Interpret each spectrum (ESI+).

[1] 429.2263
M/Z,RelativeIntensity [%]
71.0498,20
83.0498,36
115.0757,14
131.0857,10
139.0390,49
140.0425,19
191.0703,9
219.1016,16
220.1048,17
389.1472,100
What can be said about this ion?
C25H33O6+; most likely C25H32O6 as [M+H]+. No structure assigned. Much of the strong signal is not assigned to this ion. Eluted at 752 s.

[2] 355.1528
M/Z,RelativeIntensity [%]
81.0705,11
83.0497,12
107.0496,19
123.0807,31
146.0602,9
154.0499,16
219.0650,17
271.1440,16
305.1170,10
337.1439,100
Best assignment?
Candidate ion formulas, none certain: C16H24ClN4O3+ 0.19; C15H24N4O4P+ 0.13. Losses from the precursor: H2O to 337.1439. By mass alone: 154.0499 C7H8NO3+, 123.0807 C8H11O+, 107.0496 C7H7O+, 83.0497 C5H7O+. Eluted at 754 s.

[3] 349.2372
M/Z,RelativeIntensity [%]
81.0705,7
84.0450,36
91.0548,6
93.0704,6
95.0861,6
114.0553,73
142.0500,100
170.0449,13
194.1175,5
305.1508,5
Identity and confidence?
By mass alone: 142.0500 C6H8NO3+, 114.0553 C5H8NO2+, 95.0861 C7H11+, 93.0704 C7H9+, 91.0548 C7H7+, 84.0450 C4H6NO+. Eluted at 756 s.

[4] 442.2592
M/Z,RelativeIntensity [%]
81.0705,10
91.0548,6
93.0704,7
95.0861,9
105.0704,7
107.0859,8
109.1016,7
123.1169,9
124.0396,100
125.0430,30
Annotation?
C26H36NO5+; most likely C26H35NO5 as [M+H]+. No structure assigned. Confidence 0.87. Eluted at 763 s.
Peaks:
  81.0705 C6H9+
  91.0548 C7H7+
  93.0704 C7H9+
  95.0861 C7H11+
  105.0704 C8H9+
  107.0859 C8H11+
  109.1016 C8H13+
  123.1169 C9H15+
  124.0396 C6H6NO2+

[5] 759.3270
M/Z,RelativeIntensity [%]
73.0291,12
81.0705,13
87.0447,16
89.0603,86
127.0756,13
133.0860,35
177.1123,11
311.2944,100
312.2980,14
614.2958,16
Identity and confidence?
By mass alone: 133.0860 C6H13O3+, 127.0756 C7H11O2+, 89.0603 C4H9O2+, 81.0705 C6H9+. Eluted at 765 s.

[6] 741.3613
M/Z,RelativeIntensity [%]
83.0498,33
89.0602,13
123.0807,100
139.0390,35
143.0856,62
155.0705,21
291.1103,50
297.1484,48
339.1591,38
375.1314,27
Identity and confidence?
By mass alone: 155.0705 C8H11O3+, 143.0856 C11H11+, 139.0390 C7H7O3+, 123.0807 C8H11O+, 89.0602 C4H9O2+. Eluted at 766 s.

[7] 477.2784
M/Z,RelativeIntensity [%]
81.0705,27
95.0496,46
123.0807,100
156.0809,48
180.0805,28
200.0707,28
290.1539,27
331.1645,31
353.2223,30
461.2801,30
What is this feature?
By mass alone: 156.0809 C11H10N+, 123.0807 C8H11O+, 95.0496 C6H7O+, 81.0705 C6H9+. Eluted at 766 s.

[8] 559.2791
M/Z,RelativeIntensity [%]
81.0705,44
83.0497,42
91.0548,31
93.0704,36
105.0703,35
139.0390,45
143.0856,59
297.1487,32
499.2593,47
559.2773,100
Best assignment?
Losses from the precursor: C2H4O2 to 499.2593. By mass alone: 143.0856 C11H11+, 139.0390 C7H7O3+, 105.0703 C8H9+, 93.0704 C7H9+, 91.0548 C7H7+, 83.0497 C5H7O+, 81.0705 C6H9+. Eluted at 767 s.

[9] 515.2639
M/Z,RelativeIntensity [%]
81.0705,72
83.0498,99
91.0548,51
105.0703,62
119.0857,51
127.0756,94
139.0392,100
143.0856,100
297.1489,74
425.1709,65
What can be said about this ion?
By mass alone: 143.0856 C11H11+, 139.0392 C7H7O3+, 127.0756 C7H11O2+, 119.0857 C9H11+, 105.0703 C8H9+, 91.0548 C7H7+. Eluted at 767 s.

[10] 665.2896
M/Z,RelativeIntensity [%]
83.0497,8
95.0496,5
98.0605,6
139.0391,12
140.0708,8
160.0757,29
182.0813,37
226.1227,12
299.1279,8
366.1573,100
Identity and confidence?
By mass alone: 140.0708 C7H10NO2+, 139.0391 C7H7O3+, 98.0605 C5H8NO+, 95.0496 C6H7O+, 83.0497 C5H7O+. Eluted at 769 s.

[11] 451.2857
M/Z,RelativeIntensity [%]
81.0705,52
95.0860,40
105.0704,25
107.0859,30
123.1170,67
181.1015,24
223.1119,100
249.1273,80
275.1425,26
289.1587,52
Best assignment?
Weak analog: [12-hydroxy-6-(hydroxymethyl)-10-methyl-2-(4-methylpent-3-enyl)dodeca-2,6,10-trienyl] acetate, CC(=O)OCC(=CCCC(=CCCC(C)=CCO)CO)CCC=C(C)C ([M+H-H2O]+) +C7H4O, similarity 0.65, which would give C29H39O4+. By mass alone: 123.1170 C9H15+, 107.0859 C8H11+, 105.0704 C8H9+, 95.0860 C7H11+, 81.0705 C6H9+. Eluted at 771 s.

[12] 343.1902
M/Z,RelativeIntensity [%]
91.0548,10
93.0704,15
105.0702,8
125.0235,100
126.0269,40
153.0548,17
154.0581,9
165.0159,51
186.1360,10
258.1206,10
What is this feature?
C21H27O4+; most likely C21H26O4 as [M+H]+. No structure assigned. Confidence 0.71. Eluted at 771 s.
Peaks:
  91.0548 C7H7+
  93.0704 C7H9+
  105.0702 C8H9+
  125.0235 C6H5O3+
  153.0548 C8H9O3+ loss of C13H18O

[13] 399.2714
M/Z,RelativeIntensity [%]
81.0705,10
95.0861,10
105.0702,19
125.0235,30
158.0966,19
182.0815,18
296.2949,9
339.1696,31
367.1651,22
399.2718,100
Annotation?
By mass alone: 158.0966 C11H12N+, 125.0235 C6H5O3+, 105.0702 C8H9+, 95.0861 C7H11+, 81.0705 C6H9+. Eluted at 772 s.

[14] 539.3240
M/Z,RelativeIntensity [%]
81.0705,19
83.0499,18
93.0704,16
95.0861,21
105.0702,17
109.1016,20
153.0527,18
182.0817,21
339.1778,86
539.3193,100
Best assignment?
By mass alone: 109.1016 C8H13+, 105.0702 C8H9+, 95.0861 C7H11+, 93.0704 C7H9+, 81.0705 C6H9+. Eluted at 772 s.

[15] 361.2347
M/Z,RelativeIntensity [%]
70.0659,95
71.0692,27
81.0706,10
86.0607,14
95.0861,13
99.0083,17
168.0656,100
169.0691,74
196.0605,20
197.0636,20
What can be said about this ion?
By mass alone: 99.0083 C4H3O3+, 95.0861 C7H11+. Eluted at 772 s.

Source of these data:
Source given for the study: Streptomyces
Instrument: Q Exactive
Extract: methanol
Genotype: wild type
Data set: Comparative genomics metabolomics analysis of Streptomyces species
